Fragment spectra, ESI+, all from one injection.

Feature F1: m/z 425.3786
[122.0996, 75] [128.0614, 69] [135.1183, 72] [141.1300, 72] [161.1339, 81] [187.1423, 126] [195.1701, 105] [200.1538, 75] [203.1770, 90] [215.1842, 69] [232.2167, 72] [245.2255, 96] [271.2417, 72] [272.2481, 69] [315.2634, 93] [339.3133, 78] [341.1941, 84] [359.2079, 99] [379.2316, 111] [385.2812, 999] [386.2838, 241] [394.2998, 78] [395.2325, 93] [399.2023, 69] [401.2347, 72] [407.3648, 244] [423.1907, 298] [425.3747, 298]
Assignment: Tentative composition C30H49O+. This scan alone may not settle the call. Some main peaks are unassigned, so the spectrum may be mixed. Eluted at 8.2 min.

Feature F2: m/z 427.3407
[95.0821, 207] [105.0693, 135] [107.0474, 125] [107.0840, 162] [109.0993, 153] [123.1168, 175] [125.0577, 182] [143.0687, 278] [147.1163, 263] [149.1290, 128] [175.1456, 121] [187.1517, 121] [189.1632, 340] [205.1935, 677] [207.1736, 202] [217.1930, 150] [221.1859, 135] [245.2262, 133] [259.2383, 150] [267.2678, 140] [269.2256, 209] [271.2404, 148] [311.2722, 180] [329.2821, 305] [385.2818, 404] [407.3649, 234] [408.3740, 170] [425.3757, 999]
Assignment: Tentative composition C25H47O5+. This ion alone may not settle the call. (p = 0.90). Eluted at 8.3 min.
Annotated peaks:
329.2821: C23H37O+ loss of C2H10O4
311.2722: C23H35+ loss of C2H12O5
267.2678: C18H35O+ loss of C7H12O4
217.1930: C16H25+
207.1736: C14H23O+
205.1935: C15H25+
189.1632: C14H21+
175.1456: C13H19+
147.1163: C11H15+
143.0687: C7H11O3+
125.0577: C7H9O2+
123.1168: C9H15+
109.0993: C8H13+
107.0840: C8H11+
107.0474: C7H7O+
105.0693: C8H9+

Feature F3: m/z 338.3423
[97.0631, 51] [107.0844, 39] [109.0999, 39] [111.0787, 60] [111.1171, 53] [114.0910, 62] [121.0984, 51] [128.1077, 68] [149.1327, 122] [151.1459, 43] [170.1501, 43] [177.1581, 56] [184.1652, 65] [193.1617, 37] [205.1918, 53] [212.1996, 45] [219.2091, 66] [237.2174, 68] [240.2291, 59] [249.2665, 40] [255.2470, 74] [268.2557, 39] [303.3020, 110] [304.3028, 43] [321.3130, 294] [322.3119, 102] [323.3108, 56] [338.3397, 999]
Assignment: Ion C22H44NO+, likely [M+H]+ of C22H43NO; structure open. (p = 0.90). Eluted at 8.4 min.
Annotated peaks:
338.3397: C22H44NO+ precursor
322.3119: C21H40NO+ loss of CH4
321.3130: C22H41O+ loss of NH3
303.3020: C22H39+ loss of H2O + NH3
240.2291: C15H30NO+ loss of C7H14
237.2174: C16H29O+ loss of C6H15N
212.1996: C13H26NO+ loss of C9H18
151.1459: C11H19+ loss of C11H25NO
149.1327: C11H17+ loss of C11H27NO
128.1077: C7H14NO+
114.0910: C6H12NO+
111.1171: C8H15+
111.0787: C7H11O+
109.0999: C8H13+
107.0844: C8H11+
97.0631: C6H9O+

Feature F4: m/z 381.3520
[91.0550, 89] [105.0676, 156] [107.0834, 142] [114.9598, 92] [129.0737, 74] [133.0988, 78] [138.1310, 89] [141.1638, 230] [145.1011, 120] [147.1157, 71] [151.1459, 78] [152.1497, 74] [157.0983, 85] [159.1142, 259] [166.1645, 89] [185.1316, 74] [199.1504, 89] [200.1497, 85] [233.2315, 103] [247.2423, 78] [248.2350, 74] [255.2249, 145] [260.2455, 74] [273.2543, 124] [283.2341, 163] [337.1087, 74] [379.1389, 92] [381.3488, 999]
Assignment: Tentative composition C28H45+. This scan alone may not settle the call. Eluted at 8.2 min.

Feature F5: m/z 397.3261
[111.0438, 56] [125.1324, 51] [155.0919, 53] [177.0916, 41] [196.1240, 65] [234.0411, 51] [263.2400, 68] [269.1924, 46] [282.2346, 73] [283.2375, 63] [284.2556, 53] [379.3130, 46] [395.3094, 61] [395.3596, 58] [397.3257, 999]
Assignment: Ion formula C22H46NaO4+; adduct and structure open. This ion alone may not settle the call. Eluted at 8.1 min.

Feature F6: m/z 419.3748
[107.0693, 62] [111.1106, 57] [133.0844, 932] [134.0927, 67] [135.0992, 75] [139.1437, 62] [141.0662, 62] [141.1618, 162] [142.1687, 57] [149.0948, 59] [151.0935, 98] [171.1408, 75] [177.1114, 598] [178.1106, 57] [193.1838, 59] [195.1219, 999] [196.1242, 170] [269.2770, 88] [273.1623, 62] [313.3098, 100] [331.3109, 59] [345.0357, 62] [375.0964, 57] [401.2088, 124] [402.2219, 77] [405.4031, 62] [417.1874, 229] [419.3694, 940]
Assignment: Tentatively 2-[2-[2-(2-hexadecoxyethoxy)ethoxy]ethoxy]ethanol, CCCCCCCCCCCCCCCCOCCOCCOCCOCCO or a related isomer (C24H50O5, [M+H]+). (p = 0.54). Eluted at 8.1 min.
Possible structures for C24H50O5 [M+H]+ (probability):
2-[2-[2-(2-hexadecoxyethoxy)ethoxy]ethoxy]ethanol, CCCCCCCCCCCCCCCCOCCOCCOCCOCCO: 0.54
not listed: 0.46
Annotated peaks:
419.3694: C24H51O5+ precursor
313.3098: C20H41O2+ loss of C4H10O3
195.1219: C8H19O5+
149.0948: C10H13O+
141.1618: C10H21+
135.0992: C6H15O3+
107.0693: C4H11O3+

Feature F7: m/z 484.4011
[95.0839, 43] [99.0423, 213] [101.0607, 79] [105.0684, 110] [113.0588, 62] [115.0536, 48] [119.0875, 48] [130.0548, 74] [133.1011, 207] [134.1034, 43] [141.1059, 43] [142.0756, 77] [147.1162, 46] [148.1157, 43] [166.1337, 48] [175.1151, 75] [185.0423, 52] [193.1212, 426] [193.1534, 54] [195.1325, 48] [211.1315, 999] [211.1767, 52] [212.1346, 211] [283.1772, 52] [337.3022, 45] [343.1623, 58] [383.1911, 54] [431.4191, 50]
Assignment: Ion C28H54NO5+, likely [M+NH4]+ of C28H50O5; structure open. (p = 0.78). Eluted at 8.4 min.
Annotated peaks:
211.1315: C12H19O3+
193.1212: C12H17O2+
185.0423: C8H9O5+
147.1162: C11H15+
133.1011: C10H13+
115.0536: C9H7+
113.0588: C6H9O2+
105.0684: C8H9+
101.0607: C5H9O2+
99.0423: C5H7O2+
95.0839: C7H11+

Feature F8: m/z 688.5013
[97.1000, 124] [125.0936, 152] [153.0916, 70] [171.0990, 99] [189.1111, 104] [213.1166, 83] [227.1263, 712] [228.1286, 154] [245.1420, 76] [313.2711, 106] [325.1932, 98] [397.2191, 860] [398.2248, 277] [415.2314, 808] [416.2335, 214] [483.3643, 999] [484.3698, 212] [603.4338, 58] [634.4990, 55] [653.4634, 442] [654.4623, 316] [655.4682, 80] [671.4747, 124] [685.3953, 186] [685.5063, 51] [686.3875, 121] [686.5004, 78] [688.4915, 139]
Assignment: Tentative composition C37H70NO10+. Eluted at 8.3 min.
Annotated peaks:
688.4915: C37H70NO10+ precursor
671.4747: C37H67O10+ loss of NH3
653.4634: C37H65O9+ loss of H2O + NH3
483.3643: C28H51O6+
415.2314: C21H35O8+
325.1932: C25H25+
313.2711: C19H37O3+
227.1263: C12H19O4+
189.1111: C9H17O4+
171.0990: C9H15O3+
153.0916: C9H13O2+
125.0936: C8H13O+
97.1000: C7H13+

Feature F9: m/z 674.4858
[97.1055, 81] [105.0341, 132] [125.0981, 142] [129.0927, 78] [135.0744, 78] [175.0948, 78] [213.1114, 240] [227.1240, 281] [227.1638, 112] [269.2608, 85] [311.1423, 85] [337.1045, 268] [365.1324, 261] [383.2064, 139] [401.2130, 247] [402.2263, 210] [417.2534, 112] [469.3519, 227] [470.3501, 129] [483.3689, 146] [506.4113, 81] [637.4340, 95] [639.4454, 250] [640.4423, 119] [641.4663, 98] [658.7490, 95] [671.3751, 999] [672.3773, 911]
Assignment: Ion formula C36H68NO10+; adduct and structure open. This scan alone may not settle the call. Eluted at 8.1 min.

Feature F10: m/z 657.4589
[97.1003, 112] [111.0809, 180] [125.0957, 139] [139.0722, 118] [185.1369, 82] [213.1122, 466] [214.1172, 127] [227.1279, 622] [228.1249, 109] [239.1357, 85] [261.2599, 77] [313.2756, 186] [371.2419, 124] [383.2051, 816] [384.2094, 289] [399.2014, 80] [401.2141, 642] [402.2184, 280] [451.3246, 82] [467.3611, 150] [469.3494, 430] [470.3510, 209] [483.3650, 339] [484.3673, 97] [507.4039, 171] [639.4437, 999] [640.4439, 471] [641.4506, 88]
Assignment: Tentative composition C36H65O10+. Eluted at 8.1 min.
Annotated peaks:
639.4437: C36H63O9+ loss of H2O
507.4039: C31H55O5+ loss of C5H10O5
483.3650: C28H51O6+ loss of C8H14O4
469.3494: C27H49O6+ loss of C9H16O4
451.3246: C23H47O8+
401.2141: C20H33O8+
399.2014: C20H31O8+
383.2051: C20H31O7+
371.2419: C20H35O6+
313.2756: C19H37O3+
227.1279: C12H19O4+
213.1122: C11H17O4+
125.0957: C8H13O+
111.0809: C7H11O+
97.1003: C7H13+

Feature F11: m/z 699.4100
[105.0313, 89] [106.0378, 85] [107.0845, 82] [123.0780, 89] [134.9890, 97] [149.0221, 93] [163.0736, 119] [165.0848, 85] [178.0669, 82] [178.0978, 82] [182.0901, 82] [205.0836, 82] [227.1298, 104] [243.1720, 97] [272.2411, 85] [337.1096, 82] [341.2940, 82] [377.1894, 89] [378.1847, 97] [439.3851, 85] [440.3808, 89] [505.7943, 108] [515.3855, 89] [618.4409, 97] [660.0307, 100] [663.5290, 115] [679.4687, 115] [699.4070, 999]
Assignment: Tentative composition C38H60NaO10+. This ion alone may not settle the call. (p = 0.72). Eluted at 8.5 min.
Annotated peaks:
699.4070: C38H60NaO10+ precursor
439.3851: C29H52NaO+
149.0221: C8H5O3+
134.9890: CH4NaO6+
107.0845: C8H11+

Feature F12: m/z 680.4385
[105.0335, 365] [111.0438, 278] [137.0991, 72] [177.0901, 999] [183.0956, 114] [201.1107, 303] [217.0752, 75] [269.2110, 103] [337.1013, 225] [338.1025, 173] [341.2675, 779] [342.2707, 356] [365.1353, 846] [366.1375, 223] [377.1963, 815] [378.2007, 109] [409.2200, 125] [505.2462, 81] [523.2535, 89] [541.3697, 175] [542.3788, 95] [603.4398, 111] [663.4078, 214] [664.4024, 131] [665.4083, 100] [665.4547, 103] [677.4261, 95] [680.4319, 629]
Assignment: Ion C37H62NO10+, likely [M+NH4]+ of C37H58O10; structure open. (p = 0.81). Eluted at 8.3 min.
Annotated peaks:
680.4319: C37H62NO10+ precursor
664.4024: C36H58NO10+ loss of CH4
663.4078: C37H59O10+ loss of NH3
542.3788: C33H52NO5+ loss of C4H10O5
541.3697: C30H53O8+ loss of C7H9NO2
523.2535: C27H39O10+ loss of C10H23N
409.2200: C22H33O7+
377.1963: C21H29O6+
365.1353: C22H21O5+
341.2675: C20H37O4+
269.2110: C16H29O3+
201.1107: C10H17O4+
177.0901: C11H13O2+
111.0438: C6H7O2+
105.0335: C7H5O+

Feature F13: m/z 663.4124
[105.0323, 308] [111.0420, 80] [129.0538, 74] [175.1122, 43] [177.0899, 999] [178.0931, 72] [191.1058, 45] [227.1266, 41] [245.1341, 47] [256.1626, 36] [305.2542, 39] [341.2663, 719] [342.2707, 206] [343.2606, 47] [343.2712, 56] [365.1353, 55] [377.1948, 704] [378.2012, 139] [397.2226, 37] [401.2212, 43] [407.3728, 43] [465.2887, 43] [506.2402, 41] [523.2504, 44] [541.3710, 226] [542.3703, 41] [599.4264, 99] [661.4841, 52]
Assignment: Tentative composition C37H59O10+. This ion alone may not settle the call. (p = 0.60). Eluted at 8.4 min.
Annotated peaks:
541.3710: C30H53O8+ loss of C7H6O2
523.2504: C27H39O10+ loss of C10H20
377.1948: C21H29O6+
343.2606: C23H35O2+
341.2663: C20H37O4+
245.1341: C12H21O5+
227.1266: C12H19O4+
191.1058: C12H15O2+
177.0899: C11H13O2+
175.1122: C12H15O+
129.0538: C6H9O3+
111.0420: C6H7O2+
105.0323: C7H5O+

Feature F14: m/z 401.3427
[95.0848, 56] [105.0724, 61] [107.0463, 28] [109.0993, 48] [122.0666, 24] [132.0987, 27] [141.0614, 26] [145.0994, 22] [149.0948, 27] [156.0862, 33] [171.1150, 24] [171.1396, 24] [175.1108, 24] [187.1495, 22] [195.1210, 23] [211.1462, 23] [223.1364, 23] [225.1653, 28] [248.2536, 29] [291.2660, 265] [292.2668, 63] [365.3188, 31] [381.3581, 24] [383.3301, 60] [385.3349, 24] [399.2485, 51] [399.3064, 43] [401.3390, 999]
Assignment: Tentative composition C27H45O2+. (p = 0.89). Eluted at 8.2 min.
Possible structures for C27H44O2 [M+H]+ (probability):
alfacalcidol, C=C1C(=CC=C2CCCC3(C)C2CCC3C(C)CCCC(C)C)CC(O)CC1O: 0.30
cholesta-5,7-dien-3beta,24S-diol, CC(C)C(O)CCC(C)C1CCC2C3=CC=C4CC(O)CCC4(C)C3CCC21C: 0.06
cholesta-5,7-dien-3beta,25-diol, CC(CCCC(C)(C)O)C1CCC2C3=CC=C4CC(O)CCC4(C)C3CCC21C: 0.06
Cholesta-5,7-diene-1,3-diol, CC(C)CCCC(C)C1CCC2C3=CC=C4CC(O)CC(O)C4(C)C3CCC21C: 0.05
not listed: 0.53
Annotated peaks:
401.3390: C27H45O2+ precursor
383.3301: C27H43O+ loss of H2O
365.3188: C27H41+ loss of 2 H2O
291.2660: C20H35O+ loss of C7H10O
211.1462: C16H19+ loss of C11H26O2
175.1108: C12H15O+
171.1150: C13H15+
149.0948: C10H13O+
145.0994: C11H13+
109.0993: C8H13+
95.0848: C7H11+

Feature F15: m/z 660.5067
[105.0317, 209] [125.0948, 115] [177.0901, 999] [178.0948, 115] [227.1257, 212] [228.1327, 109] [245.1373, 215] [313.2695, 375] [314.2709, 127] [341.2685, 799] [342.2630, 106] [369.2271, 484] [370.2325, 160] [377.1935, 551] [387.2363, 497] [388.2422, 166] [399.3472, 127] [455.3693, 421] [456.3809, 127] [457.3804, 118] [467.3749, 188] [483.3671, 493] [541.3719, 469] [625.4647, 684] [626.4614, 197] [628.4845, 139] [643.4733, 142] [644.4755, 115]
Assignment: Ion C36H70NO9+, likely [M+NH4]+ of C36H66O9; structure open. This scan alone may not settle the call. (p = 0.83). Eluted at 8.4 min.
Annotated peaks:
644.4755: C35H66NO9+ loss of CH4
643.4733: C36H67O9+ loss of NH3
626.4614: C35H64NO8+ loss of CH6O
625.4647: C36H65O8+ loss of H2O + NH3
483.3671: C28H51O6+ loss of C8H19NO3
467.3749: C28H51O5+ loss of C8H19NO4
455.3693: C27H51O5+
399.3472: C24H47O4+
387.2363: C20H35O7+
342.2630: C19H36NO4+
341.2685: C20H37O4+
313.2695: C19H37O3+
245.1373: C12H21O5+
227.1257: C12H19O4+
177.0901: C11H13O2+
125.0948: C8H13O+
105.0317: C7H5O+

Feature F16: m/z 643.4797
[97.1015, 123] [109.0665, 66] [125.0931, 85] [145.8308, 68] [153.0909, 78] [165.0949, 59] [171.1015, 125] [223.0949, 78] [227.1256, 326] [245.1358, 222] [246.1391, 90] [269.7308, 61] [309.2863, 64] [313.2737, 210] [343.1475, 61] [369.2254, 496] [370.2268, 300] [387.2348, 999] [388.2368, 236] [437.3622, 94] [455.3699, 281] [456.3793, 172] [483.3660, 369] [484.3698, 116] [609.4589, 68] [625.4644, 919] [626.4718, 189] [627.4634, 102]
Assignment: Tentative composition C36H67O9+. Eluted at 8.3 min.
Annotated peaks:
625.4644: C36H65O8+ loss of H2O
483.3660: C28H51O6+ loss of C8H16O3
455.3699: C27H51O5+ loss of C9H16O4
437.3622: C27H49O4+
387.2348: C20H35O7+
369.2254: C20H33O6+
313.2737: C19H37O3+
245.1358: C12H21O5+
227.1256: C12H19O4+
223.0949: C12H15O4+
171.1015: C9H15O3+
153.0909: C9H13O2+
97.1015: C7H13+

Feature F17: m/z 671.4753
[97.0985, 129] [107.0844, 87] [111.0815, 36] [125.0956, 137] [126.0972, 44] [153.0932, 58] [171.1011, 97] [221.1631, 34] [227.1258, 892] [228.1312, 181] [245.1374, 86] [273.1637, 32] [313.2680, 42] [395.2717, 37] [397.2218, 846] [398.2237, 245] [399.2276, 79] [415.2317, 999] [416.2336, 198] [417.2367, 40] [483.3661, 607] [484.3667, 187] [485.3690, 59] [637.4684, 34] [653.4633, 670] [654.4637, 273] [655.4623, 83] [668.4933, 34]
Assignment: Tentative composition C37H67O10+. Eluted at 8.3 min.
Annotated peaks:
653.4633: C37H65O9+ loss of H2O
483.3661: C28H51O6+ loss of C9H16O4
415.2317: C21H35O8+
397.2218: C21H33O7+
245.1374: C12H21O5+
227.1258: C12H19O4+
171.1011: C9H15O3+
125.0956: C8H13O+
107.0844: C8H11+

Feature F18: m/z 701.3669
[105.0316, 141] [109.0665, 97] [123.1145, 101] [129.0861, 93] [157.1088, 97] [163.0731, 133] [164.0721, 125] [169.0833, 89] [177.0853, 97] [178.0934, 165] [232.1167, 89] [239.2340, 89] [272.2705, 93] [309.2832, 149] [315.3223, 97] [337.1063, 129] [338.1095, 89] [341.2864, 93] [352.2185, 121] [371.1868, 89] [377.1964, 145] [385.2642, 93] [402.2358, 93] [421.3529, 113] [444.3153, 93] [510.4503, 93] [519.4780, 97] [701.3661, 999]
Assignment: Ion C37H58KO10+, likely [M+K]+ of C37H58O10; structure open. This ion alone may not settle the call. (p = 0.77). Eluted at 8.4 min.
Annotated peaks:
701.3661: C37H58KO10+ precursor
421.3529: C23H49O6+
377.1964: C21H29O6+
315.3223: C20H43O2+
239.2340: C16H31O+
169.0833: C9H13O3+
163.0731: C10H11O2+
123.1145: C9H15+
105.0316: C7H5O+

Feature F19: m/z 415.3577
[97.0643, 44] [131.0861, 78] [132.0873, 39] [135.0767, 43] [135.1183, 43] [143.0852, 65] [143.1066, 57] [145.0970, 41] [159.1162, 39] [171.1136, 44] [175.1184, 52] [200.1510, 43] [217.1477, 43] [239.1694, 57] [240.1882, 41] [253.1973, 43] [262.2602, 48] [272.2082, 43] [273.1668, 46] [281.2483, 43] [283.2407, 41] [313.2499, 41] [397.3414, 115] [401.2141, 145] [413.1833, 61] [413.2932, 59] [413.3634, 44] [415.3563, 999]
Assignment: Tentative composition C28H47O2+. This scan alone may not settle the call. Eluted at 8.4 min.

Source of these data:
Species: Homo sapiens
Acquired on: maXis
Material: skin swab
Dataset: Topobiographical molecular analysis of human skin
